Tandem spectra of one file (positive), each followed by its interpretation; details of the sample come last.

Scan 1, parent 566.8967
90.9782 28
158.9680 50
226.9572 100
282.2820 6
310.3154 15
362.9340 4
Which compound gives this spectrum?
Likely inorganic or metal-containing ion. Eluted at 11.1 min.

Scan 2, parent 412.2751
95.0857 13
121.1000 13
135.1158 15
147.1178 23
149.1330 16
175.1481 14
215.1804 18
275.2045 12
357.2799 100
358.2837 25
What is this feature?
Low-mass fragments fit 149.1330 C11H17+, 147.1178 C11H15+, 95.0857 C7H11+. Eluted at 6.3 min.

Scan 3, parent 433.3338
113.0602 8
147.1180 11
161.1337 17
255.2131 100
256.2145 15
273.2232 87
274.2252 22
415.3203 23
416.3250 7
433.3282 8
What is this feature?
[M+H]+ of C27H44O4; a weak lead is Barbourgenin, CC1C2C(CC3C4CCC5CC(O)CCC5(C)C4CCC32C)OC12CCC(CO)CO2 or something close to it. Eluted at 7.3 min.

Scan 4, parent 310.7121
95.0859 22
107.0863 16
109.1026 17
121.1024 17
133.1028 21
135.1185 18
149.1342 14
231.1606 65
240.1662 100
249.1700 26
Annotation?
Low-mass fragments fit 109.1026 C8H13+, 107.0863 C8H11+, 95.0859 C7H11+. Eluted at 7.5 min.

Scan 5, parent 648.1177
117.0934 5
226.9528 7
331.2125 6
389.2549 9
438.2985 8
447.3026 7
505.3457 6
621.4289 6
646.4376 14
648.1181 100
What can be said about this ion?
Likely inorganic or metal-containing ion. A better scan would help confirm this. Eluted at 11.2 min.

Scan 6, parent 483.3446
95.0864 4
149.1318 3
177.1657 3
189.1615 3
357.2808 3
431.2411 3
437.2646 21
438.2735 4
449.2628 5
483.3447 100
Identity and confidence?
Low-mass fragments fit 95.0864 C7H11+. Eluted at 6.2 min.

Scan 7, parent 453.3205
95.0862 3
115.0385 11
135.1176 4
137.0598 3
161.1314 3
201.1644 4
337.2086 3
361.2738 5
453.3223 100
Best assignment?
C24H46NaO6+; most likely C24H46O6 as [M+Na]+. No structure assigned. Eluted at 7.1 min.

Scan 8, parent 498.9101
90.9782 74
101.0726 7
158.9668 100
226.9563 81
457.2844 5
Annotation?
Likely inorganic or metal-containing ion. Eluted at 11.0 min.

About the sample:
Organism or sample type: Mus musculus
Instrument: maXis
Preparation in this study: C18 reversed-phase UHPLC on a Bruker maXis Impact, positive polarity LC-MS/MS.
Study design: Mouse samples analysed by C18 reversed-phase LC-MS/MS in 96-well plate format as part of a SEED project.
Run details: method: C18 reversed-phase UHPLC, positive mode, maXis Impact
Study: SEED - select analysis files
